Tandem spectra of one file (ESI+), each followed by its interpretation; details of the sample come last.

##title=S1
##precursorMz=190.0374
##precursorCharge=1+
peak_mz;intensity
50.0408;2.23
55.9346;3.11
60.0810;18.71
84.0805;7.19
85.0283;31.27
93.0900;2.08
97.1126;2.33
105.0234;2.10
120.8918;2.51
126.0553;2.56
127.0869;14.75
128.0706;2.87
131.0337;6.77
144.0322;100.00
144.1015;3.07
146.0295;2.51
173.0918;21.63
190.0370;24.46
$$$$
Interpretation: Losses from the precursor: CH2O2 to 144.0322. Small ions: 85.0283 C4H5O2+. Often a marker: 85.0283 (the acylcarnitine marker); isomers are possible. Candidate ion formulas, none certain: C6H9ClN3O2+, score 0.14. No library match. Observed at 2.1 min.

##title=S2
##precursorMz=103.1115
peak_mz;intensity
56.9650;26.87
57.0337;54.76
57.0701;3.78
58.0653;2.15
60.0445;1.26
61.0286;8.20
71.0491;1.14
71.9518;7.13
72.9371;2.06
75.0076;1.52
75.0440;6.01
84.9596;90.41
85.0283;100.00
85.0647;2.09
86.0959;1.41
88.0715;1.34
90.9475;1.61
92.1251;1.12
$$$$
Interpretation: C6H15O+; most likely C6H14O as [M+H]+. No structure assigned. Much of the strong signal is not assigned to this ion. Observed at 2.1 min.

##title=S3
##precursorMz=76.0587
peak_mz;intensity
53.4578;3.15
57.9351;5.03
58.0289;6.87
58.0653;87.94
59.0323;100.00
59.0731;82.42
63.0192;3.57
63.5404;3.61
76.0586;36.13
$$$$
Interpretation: Ion formula C2H7N2O+; adduct and structure open. What was isolated is the M+1 isotope of that ion. Observed at 2.1 min.

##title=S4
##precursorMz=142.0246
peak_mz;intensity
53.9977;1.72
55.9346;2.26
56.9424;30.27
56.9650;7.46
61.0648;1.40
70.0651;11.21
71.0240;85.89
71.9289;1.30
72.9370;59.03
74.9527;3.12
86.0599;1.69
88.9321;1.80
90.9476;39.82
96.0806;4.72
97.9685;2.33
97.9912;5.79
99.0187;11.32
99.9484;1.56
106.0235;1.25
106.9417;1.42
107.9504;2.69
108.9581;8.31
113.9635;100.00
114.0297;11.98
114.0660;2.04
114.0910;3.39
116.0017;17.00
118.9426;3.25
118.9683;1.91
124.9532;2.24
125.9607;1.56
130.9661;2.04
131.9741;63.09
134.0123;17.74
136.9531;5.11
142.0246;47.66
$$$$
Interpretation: Reads as inorganic or metal-containing ion. Observed at 2.1 min.

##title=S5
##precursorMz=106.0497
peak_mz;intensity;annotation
54.0420;1.48;
55.9347;13.32;
57.0378;1.05;
60.0446;100.00;C2H6NO+ (loss of CH2O2)
68.0495;2.58;
69.0573;3.60;
70.0287;1.21;
72.8760;1.22;
73.9449;1.13;
87.9932;2.19;
88.0392;15.60;C3H6NO2+ (loss of H2O)
91.0541;2.91;
106.0497;4.44;C3H8NO3+ precursor
$$$$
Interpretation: Likely SERINE, NC(CO)C(=O)O (C3H7NO3, [M+H]+). Class: Carboxylic acids and derivatives. Observed at 2.1 min.
Chance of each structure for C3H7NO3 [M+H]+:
  SERINE, NC(CO)C(=O)O, p=0.80
  something else, p=0.20

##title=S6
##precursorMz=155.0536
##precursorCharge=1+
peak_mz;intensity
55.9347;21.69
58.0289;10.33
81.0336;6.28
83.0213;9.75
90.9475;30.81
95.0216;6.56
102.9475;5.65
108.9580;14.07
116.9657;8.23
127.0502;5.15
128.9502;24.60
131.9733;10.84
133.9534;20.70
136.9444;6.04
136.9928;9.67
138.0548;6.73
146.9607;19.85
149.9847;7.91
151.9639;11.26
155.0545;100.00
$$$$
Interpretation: Ion formula C3H8N4NaO2+; adduct and structure open. A better scan would help confirm this. Observed at 2.1 min.

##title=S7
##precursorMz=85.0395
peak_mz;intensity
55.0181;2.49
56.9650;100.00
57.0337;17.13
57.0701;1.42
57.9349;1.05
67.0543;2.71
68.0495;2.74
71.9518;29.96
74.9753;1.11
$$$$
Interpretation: Ion formula C3H5N2O+; adduct and structure open. Possibly formed in the source. Observed at 2.1 min.

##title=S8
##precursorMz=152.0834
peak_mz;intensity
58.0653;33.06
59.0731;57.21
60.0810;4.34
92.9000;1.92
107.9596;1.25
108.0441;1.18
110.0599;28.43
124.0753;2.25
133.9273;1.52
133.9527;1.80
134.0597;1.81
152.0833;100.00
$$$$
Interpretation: Small ions: 110.0599 C6H8NO+, 60.0810 C3H10N+, 58.0653 C3H8N+. Formula: undetermined. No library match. Observed at 2.1 min.

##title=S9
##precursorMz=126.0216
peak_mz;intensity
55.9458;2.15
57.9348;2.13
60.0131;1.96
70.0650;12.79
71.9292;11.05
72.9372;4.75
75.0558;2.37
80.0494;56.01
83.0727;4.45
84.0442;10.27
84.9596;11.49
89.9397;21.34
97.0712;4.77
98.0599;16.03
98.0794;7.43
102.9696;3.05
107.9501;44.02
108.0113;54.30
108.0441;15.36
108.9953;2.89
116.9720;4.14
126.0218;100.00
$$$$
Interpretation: Ion formula C2H8NO3S+; adduct and structure open. Observed at 2.1 min.

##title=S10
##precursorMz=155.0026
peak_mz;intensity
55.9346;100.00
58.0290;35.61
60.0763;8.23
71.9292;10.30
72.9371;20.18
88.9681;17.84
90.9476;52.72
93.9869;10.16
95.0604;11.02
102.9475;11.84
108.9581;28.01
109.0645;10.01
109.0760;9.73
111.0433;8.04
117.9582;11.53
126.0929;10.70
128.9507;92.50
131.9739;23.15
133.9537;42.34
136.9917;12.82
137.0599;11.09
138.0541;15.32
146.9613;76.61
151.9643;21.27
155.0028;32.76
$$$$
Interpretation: Reads as inorganic or metal-containing ion. Observed at 2.1 min.

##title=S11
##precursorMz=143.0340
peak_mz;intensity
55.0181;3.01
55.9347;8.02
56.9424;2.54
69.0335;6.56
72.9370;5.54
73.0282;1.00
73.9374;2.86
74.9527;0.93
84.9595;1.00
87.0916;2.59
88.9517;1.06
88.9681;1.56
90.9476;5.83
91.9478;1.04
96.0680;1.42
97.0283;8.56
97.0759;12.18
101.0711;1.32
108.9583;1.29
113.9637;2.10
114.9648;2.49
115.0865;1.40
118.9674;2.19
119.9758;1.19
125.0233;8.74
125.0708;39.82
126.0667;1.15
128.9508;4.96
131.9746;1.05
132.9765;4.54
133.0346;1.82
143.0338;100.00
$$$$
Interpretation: C6H7O4+; most likely C6H6O4 as [M+H]+. No structure assigned. Observed at 2.1 min.

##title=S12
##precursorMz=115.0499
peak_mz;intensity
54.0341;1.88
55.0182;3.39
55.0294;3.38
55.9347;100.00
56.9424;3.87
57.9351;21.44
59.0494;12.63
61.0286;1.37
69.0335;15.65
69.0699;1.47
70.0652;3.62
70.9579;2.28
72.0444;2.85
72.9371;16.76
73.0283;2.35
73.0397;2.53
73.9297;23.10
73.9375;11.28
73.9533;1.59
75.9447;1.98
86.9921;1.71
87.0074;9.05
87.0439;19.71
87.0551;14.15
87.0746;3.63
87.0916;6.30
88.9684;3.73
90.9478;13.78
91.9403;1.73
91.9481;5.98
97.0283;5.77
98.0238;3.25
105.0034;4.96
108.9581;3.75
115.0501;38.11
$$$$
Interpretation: C4H7N2O2+; most likely C4H6N2O2 as [M+H]+. No structure assigned. Much of the strong signal is not assigned to this ion. Observed at 2.1 min.

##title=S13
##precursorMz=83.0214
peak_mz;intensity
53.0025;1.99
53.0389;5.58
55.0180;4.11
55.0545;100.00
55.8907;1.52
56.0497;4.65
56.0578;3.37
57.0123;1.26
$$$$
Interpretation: Ion formula probably CH4N2NaO+. Observed at 2.1 min.

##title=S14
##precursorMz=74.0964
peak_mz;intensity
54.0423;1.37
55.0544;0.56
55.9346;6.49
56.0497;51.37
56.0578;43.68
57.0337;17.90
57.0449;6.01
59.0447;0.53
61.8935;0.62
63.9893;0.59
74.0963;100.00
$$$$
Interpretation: Ion formula probably C4H12N+. Observed at 2.2 min.

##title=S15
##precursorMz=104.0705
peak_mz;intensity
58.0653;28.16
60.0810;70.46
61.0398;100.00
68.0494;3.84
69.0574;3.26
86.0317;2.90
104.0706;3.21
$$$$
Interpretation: Ion formula C4H10NO2+; adduct and structure open. Observed at 2.2 min.

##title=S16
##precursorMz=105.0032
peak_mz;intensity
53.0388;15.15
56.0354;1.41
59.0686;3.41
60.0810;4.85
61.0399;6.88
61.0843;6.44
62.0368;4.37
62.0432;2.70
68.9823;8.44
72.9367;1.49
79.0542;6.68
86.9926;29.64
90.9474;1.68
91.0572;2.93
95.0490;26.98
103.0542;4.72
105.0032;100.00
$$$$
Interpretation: Losses from the precursor: H2O to 86.9926, 2 H2O to 68.9823. Formula: undetermined. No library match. Observed at 2.2 min.

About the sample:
Species: Homo sapiens
Material: serum (reference material SRM 971)
Method: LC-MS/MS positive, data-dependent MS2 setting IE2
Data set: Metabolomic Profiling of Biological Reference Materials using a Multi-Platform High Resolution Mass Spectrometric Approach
Tags: Metabolomics, Biofluid
